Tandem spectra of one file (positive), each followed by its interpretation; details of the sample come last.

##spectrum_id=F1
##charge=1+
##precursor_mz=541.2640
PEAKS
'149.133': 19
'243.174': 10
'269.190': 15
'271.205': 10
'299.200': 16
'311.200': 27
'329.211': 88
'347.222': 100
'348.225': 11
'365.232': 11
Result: [M+H]+ of C27H40O11; a weak lead is CC12CCC(OC3OC(C(=O)O)C(O)C(O)C3O)CC1CCC1C2C(=O)CC2(C)C1CCC2(O)C(=O)CO or something close to it. Confidence 0.52. tR 229 s.
Peak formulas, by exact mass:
- m/z 149.133 C11H17+
- m/z 243.174 C17H23O+
- m/z 269.190 C19H25O+
- m/z 271.205 C19H27O+
- m/z 299.200 C20H27O2+
- m/z 311.200 C21H27O2+
- m/z 329.211 C21H29O3+
- m/z 347.222 C21H31O4+
- m/z 365.232 C21H33O5+
Ranked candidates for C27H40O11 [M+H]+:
- CC12CCC(OC3OC(C(=O)O)C(O)C(O)C3O)CC1CCC1C2C(=O)CC2(C)C1CCC2(O)C(=O)CO 0.33
- CC12CCC(O)CC1CCC1C2C(=O)CC2(C)C1CCC2(O)C(=O)COC1OC(C(=O)O)C(O)C(O)C1O 0.23
- not listed 0.44

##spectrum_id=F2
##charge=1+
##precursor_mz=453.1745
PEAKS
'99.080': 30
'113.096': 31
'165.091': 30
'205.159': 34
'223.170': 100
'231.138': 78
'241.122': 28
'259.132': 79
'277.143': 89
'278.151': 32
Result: Ion C22H29O10+, likely [M+H]+ of C22H28O10; structure open. Confidence 0.80. tR 233 s.
Peak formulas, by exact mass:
- m/z 99.080 C6H11O+
- m/z 113.096 C7H13O+
- m/z 165.091 C10H13O2+
- m/z 205.159 C14H21O+
- m/z 223.170 C14H23O2+
- m/z 231.138 C15H19O2+
- m/z 241.122 C16H17O2+
- m/z 259.132 C16H19O3+
- m/z 277.143 C16H21O4+
- m/z 278.151 C16H22O4+•

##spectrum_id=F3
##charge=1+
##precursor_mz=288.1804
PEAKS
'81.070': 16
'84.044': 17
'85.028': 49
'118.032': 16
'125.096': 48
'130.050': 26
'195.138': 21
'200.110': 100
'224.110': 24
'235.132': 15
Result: Best ion formula, uncertain: C14H26NO5+. Confidence 0.83. tR 235 s.
Peak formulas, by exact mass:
- m/z 81.070 C6H9+
- m/z 84.044 C4H6NO+
- m/z 85.028 C4H5O2+
- m/z 125.096 C8H13O+
- m/z 130.050 C5H8NO3+
- m/z 195.138 C12H19O2+ (C2H7NO3 lost)
- m/z 235.132 C14H19O3+ (2 H2O + NH3 lost)

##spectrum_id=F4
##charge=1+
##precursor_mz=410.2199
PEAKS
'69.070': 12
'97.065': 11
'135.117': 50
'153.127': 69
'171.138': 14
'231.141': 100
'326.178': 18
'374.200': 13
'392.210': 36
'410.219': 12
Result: Ion C18H36NO7S+, likely [M+H]+ of C18H35NO7S; structure open. Confidence 0.77. tR 238 s.
Peak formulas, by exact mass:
- m/z 69.070 C5H9+
- m/z 97.065 C6H9O+
- m/z 135.117 C10H15+
- m/z 153.127 C10H17O+
- m/z 171.138 C10H19O2+
- m/z 231.141 C12H23O2S+
- m/z 326.178 C17H28NO3S+ (CH8O4 lost)
- m/z 374.200 C18H32NO5S+ (2 H2O lost)
- m/z 392.210 C18H34NO6S+ (H2O lost)
- m/z 410.219 precursor

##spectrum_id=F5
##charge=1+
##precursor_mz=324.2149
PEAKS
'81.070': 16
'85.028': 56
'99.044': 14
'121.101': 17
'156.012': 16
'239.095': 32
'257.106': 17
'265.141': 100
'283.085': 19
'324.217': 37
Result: Best ion formula, uncertain: C18H30NO4+. tR 242 s.

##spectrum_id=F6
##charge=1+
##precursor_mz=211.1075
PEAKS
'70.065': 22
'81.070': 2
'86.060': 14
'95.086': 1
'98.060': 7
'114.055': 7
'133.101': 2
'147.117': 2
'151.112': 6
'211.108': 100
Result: [M+H]+ of C10H14N2O3; a weak lead is Cyclic-Pro-hyp, O=C1C2CC(O)CN2C(=O)C2CCCN12 or something close to it. Confidence 0.58. tR 244 s.
Peak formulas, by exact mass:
- m/z 70.065 C4H8N+
- m/z 81.070 C6H9+
- m/z 86.060 C4H8NO+
- m/z 95.086 C7H11+
- m/z 98.060 C5H8NO+
- m/z 114.055 C5H8NO2+ (C5H7NO lost)
- m/z 211.108 precursor
Ranked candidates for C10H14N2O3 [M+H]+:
- Cyclic-Pro-hyp, O=C1C2CC(O)CN2C(=O)C2CCCN12 0.58
- not listed 0.42

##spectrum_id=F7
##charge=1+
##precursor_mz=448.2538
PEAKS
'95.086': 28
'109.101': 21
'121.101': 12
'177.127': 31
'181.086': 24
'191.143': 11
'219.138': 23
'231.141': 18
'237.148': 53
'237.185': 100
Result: Ion C21H38NO9+, likely [M+NH4]+ of C21H34O9; structure open. Confidence 0.81. tR 242 s.
Peak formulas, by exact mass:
- m/z 95.086 C7H11+
- m/z 109.101 C8H13+
- m/z 121.101 C9H13+
- m/z 177.127 C12H17O+
- m/z 181.086 C10H13O3+
- m/z 191.143 C13H19O+
- m/z 219.138 C14H19O2+
- m/z 237.148 C14H21O3+
- m/z 237.185 C15H25O2+

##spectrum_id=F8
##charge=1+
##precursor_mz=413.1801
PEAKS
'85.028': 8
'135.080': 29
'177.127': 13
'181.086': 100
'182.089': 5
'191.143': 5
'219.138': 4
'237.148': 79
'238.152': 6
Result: Mass differences fit C6H8O6 to 237.148. Ranked ion formulas (unconfirmed): C20H29O9+ 0.87. The first would be C20H28O9 as [M+H]+. If C20H29O9+: fragments: 237.148 C14H21O3+, 219.138 C14H19O2+, 191.143 C13H19O+, 181.086 C10H13O3+, 177.127 C12H17O+, 135.080 C9H11O+, 85.028 C4H5O2+. tR 239 s.

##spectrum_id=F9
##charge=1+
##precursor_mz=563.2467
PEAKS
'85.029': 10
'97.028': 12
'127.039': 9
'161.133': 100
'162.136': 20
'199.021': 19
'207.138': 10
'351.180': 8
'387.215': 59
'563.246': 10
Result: Ion C27H40NaO11+, likely [M+Na]+ of C27H40O11; structure open. This scan alone may not settle the call. Confidence 0.89. tR 230 s.
Peak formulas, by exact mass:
- m/z 85.029 C4H5O2+
- m/z 97.028 C5H5O2+
- m/z 127.039 C6H7O3+
- m/z 161.133 C12H17+
- m/z 199.021 C6H8NaO6+
- m/z 207.138 C13H19O2+
- m/z 351.180 C19H27O6+
- m/z 387.215 C21H32NaO5+
- m/z 563.246 precursor
Ranked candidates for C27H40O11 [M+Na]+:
- Tetrahydroaldosterone-3-glucuronide, CC12CCC(OC3OC(C(=O)O)C(O)C(O)C3O)CC1CCC1C2C2CC3(C(O)O2)C(C(=O)CO)CCC13 0.13
- CC12CCC(O)CC1CCC1C2C(=O)CC2(C)C1CCC2(O)C(=O)COC1OC(C(=O)O)C(O)C(O)C1O 0.10
- not listed 0.77

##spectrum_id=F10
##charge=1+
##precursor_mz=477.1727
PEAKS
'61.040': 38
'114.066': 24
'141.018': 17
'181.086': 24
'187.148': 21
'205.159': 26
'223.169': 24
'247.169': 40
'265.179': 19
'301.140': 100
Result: Ion C22H30NaO10+, likely [M+Na]+ of C22H30O10; structure open. Confidence 0.74. tR 232 s.
Peak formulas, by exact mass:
- m/z 141.018 C6H5O4+
- m/z 181.086 C10H13O3+
- m/z 187.148 C14H19+
- m/z 205.159 C14H21O+
- m/z 223.169 C14H23O2+
- m/z 247.169 C16H23O2+
- m/z 265.179 C16H25O3+
- m/z 301.140 C16H22NaO4+

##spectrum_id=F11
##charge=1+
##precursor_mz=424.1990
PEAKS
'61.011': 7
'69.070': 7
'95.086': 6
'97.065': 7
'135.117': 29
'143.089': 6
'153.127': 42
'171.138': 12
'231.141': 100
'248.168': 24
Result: Mass differences fit C6H8O6 to 248.168. Ranked ion formulas (unconfirmed): C18H34NO8S+ 0.73. The first would be C18H30O8S as [M+NH4]+. If C18H34NO8S+: peaks explained: 248.168 C12H26NO2S+, 231.141 C12H23O2S+, 171.138 C10H19O2+, 153.127 C10H17O+, 143.089 C8H15S+, 135.117 C10H15+, 97.065 C6H9O+, 95.086 C7H11+, 69.070 C5H9+, 61.011 C2H5S+. tR 230 s.

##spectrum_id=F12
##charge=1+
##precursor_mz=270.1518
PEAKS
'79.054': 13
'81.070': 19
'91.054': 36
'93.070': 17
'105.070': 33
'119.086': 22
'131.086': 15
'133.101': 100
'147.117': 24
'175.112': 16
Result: Best ion formula, uncertain: C14H24NO2S+. This ion alone may not settle the call. Confidence 0.84. tR 236 s.
Peak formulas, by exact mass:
- m/z 79.054 C6H7+
- m/z 81.070 C6H9+
- m/z 91.054 C7H7+
- m/z 93.070 C7H9+
- m/z 105.070 C8H9+
- m/z 119.086 C9H11+
- m/z 131.086 C10H11+
- m/z 133.101 C10H13+
- m/z 147.117 C11H15+
- m/z 175.112 C12H15O+ (C2H9NOS lost)

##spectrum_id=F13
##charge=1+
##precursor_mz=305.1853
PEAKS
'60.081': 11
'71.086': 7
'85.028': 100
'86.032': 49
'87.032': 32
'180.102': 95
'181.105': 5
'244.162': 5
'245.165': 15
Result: Best ion formula, uncertain: C17H25N2O3+. Confidence 0.51. tR 241 s.
Peak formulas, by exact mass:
- m/z 60.081 C3H10N+
- m/z 71.086 C5H11+
- m/z 85.028 C4H5O2+
- m/z 180.102 C10H14NO2+
- m/z 245.165 C15H21N2O+ (C2H4O2 lost)

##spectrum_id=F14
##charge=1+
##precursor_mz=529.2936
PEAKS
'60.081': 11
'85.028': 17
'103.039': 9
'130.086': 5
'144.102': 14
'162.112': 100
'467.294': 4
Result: Ranked ion formulas (unconfirmed): C26H45N2O7S+ 0.67. If C26H45N2O7S+: peaks explained: 467.294 C25H43N2O4S+, 162.112 C7H16NO3+, 144.102 C7H14NO2+, 130.086 C6H12NO2+, 103.039 C4H7O3+, 85.028 C4H5O2+, 60.081 C3H10N+. tR 242 s.

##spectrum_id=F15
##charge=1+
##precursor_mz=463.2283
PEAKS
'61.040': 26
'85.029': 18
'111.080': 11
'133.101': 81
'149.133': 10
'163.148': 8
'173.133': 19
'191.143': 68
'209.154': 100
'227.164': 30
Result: Ranked ion formulas (unconfirmed): C20H35N2O10+ 0.58. If C20H35N2O10+: assigned ions: 227.164 C13H23O3+, 209.154 C13H21O2+, 191.143 C13H19O+, 173.133 C13H17+, 163.148 C12H19+, 149.133 C11H17+, 133.101 C10H13+, 111.080 C7H11O+, 85.029 C4H5O2+. tR 241 s.

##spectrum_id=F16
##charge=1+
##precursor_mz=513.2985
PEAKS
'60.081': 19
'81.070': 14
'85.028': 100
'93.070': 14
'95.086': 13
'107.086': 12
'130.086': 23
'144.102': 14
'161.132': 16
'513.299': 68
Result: Ranked ion formulas (unconfirmed): C26H45N2O6S+ 0.57. If C26H45N2O6S+: assigned ions: 161.132 C12H17+, 144.102 C7H14NO2+, 130.086 C6H12NO2+, 107.086 C8H11+, 95.086 C7H11+, 93.070 C7H9+, 85.028 C4H5O2+, 81.070 C6H9+, 60.081 C3H10N+. tR 243 s.

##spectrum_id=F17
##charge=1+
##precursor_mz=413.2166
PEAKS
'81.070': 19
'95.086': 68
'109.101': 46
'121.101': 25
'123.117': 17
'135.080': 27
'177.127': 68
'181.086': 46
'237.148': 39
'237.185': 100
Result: Ion C21H33O8+, likely [M+H]+ of C21H32O8; structure open. Confidence 0.81. tR 241 s.
Peak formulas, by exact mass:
- m/z 81.070 C6H9+
- m/z 95.086 C7H11+
- m/z 109.101 C8H13+
- m/z 121.101 C9H13+
- m/z 123.117 C9H15+
- m/z 135.080 C9H11O+
- m/z 177.127 C12H17O+
- m/z 181.086 C10H13O3+
- m/z 237.148 C14H21O3+
- m/z 237.185 C15H25O2+

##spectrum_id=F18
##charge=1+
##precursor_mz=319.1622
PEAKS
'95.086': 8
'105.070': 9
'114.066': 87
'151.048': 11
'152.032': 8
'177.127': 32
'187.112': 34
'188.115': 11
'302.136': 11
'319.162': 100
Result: Ion formula C15H24N2NaO4+; adduct and structure open. This ion alone may not settle the call. tR 237 s.

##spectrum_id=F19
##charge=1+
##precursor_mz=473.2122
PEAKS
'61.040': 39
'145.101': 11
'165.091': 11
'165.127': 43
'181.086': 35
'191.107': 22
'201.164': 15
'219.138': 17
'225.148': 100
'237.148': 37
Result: Ranked ion formulas (unconfirmed): C21H33N2O10+ 0.63. If C21H33N2O10+: fragment formulas: 237.148 C14H21O3+, 225.148 C13H21O3+, 219.138 C14H19O2+, 201.164 C15H21+, 191.107 C12H15O2+, 181.086 C10H13O3+, 165.127 C11H17O+, 165.091 C10H13O2+, 145.101 C11H13+. tR 240 s.

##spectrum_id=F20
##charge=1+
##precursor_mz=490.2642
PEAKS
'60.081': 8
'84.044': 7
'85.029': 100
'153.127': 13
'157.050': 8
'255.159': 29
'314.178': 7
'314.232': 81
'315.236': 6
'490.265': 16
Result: Best ion formula, uncertain: C23H40NO10+. Confidence 0.76. tR 227 s.
Peak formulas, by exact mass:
- m/z 60.081 C3H10N+
- m/z 84.044 C4H6NO+
- m/z 85.029 C4H5O2+
- m/z 153.127 C10H17O+
- m/z 157.050 C7H9O4+
- m/z 255.159 C14H23O4+
- m/z 314.232 C17H32NO4+
- m/z 490.265 precursor

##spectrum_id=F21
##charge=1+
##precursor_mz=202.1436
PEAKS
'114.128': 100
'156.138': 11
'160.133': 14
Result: Likely N-Acetylaminooctanoic acid, CCCCCCC(NC(C)=O)C(=O)O (C10H19NO3, [M+H]+). Confidence 0.73. tR 229 s.
Peak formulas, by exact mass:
- m/z 114.128 C7H16N+ (C3H4O3 lost)
- m/z 156.138 C9H18NO+ (CH2O2 lost)
- m/z 160.133 C8H18NO2+ (C2H2O lost)
Ranked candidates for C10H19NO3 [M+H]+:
- N-Acetylaminooctanoic acid, CCCCCCC(NC(C)=O)C(=O)O 0.73
- not listed 0.27

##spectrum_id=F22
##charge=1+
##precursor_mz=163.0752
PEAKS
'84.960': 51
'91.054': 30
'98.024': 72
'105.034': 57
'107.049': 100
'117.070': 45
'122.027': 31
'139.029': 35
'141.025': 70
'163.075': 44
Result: Ion formula C10H11O2+; adduct and structure open. tR 238 s.

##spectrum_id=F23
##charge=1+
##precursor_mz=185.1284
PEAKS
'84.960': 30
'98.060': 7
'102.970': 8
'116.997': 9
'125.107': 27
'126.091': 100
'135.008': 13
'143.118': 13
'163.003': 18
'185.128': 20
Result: Ion C9H17N2O2+, likely [M+H]+ of C9H16N2O2; structure open. Confidence 0.76. tR 236 s.
Peak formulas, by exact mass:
- m/z 98.060 C5H8NO+ (C4H9NO lost)
- m/z 125.107 C7H13N2+ (C2H4O2 lost)
- m/z 126.091 C7H12NO+ (C2H5NO lost)
- m/z 143.118 C7H15N2O+ (C2H2O lost)
- m/z 185.128 precursor
Ranked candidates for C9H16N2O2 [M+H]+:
- N-[3-(2-oxopyrrolidin-1-yl)propyl]acetamide, CC(=O)NCCCN1CCCC1=O 0.46
- not listed 0.54

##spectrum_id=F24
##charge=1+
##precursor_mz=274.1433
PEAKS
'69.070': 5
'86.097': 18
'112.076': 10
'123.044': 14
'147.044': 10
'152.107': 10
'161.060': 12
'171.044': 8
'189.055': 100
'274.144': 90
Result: [M+H]+ of C16H19NO3; best candidate, uncertain: O=C(C=CC=Cc1ccc(O)c(O)c1)N1CCCCC1. Confidence 0.66. tR 230 s.
Peak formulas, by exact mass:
- m/z 69.070 C5H9+
- m/z 86.097 C5H12N+
- m/z 112.076 C6H10NO+
- m/z 123.044 C7H7O2+
- m/z 147.044 C9H7O2+
- m/z 152.107 C9H14NO+
- m/z 161.060 C10H9O2+
- m/z 171.044 C11H7O2+
- m/z 189.055 C11H9O3+ (C5H11N lost)
- m/z 274.144 precursor
Ranked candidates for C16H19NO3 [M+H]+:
- O=C(C=CC=Cc1ccc(O)c(O)c1)N1CCCCC1 0.66
- not listed 0.34

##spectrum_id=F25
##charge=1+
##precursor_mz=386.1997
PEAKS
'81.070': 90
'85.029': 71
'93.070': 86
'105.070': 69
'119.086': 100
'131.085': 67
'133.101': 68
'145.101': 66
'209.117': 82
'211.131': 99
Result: Ion C19H32NO5S+, likely [M+H]+ of C19H31NO5S; structure open. Confidence 0.72. tR 228 s.
Peak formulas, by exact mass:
- m/z 81.070 C6H9+
- m/z 85.029 C4H5O2+
- m/z 93.070 C7H9+
- m/z 105.070 C8H9+
- m/z 119.086 C9H11+
- m/z 131.085 C10H11+
- m/z 133.101 C10H13+
- m/z 145.101 C11H13+
- m/z 209.117 C12H17O3+
Ranked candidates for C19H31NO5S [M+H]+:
- CC1CCCC=CC2CCCC2C(O)C(SCC(N)C(=O)O)CC(=O)O1 (in silico) 0.15
- not listed 0.85

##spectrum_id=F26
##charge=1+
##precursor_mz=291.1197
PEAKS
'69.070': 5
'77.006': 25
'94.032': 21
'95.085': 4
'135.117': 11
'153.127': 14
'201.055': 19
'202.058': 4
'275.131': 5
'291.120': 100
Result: Ion formula C14H20NaO5+; adduct and structure open. This ion alone may not settle the call. tR 237 s.

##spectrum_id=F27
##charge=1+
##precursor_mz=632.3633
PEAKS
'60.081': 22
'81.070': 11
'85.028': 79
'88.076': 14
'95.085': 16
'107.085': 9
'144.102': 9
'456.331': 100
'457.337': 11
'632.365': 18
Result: Mass differences fit C6H8O6 to 456.331. Ranked ion formulas (unconfirmed): C31H54NO12+ 0.64. If C31H54NO12+: main product ions: 456.331 C25H46NO6+, 107.085 C8H11+, 95.085 C7H11+, 85.028 C4H5O2+, 81.070 C6H9+. tR 244 s.

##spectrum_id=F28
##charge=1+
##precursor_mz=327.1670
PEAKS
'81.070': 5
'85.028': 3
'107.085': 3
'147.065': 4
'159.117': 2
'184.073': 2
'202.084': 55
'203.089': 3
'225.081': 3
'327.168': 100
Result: Small ions: 107.085 C8H11+, 85.028 C4H5O2+, 81.070 C6H9+. tR 235 s.

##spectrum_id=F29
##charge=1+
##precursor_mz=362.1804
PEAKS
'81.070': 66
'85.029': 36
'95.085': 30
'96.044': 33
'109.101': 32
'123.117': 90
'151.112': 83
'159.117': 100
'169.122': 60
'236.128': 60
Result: Best ion formula, uncertain: C16H28NO8+. Confidence 0.87. tR 236 s.
Peak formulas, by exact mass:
- m/z 81.070 C6H9+
- m/z 85.029 C4H5O2+
- m/z 95.085 C7H11+
- m/z 109.101 C8H13+
- m/z 123.117 C9H15+
- m/z 151.112 C10H15O+
- m/z 159.117 C12H15+
- m/z 169.122 C10H17O2+
- m/z 236.128 C13H18NO3+

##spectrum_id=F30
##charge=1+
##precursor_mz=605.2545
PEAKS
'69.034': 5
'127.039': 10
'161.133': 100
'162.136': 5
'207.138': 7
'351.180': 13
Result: Small ions: 161.133 C12H17+, 127.039 C6H7O3+, 69.034 C4H5O+. Ranked ion formulas (unconfirmed): C26H41N2O14+ 0.39. tR 239 s.

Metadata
Organism or sample type: Homo sapiens
MS platform: Q Exactive
Run details: material: urine; method: C18 RP-UHPLC, positive mode, Q Exactive
Title: IIN - Seed Urine Data
Repository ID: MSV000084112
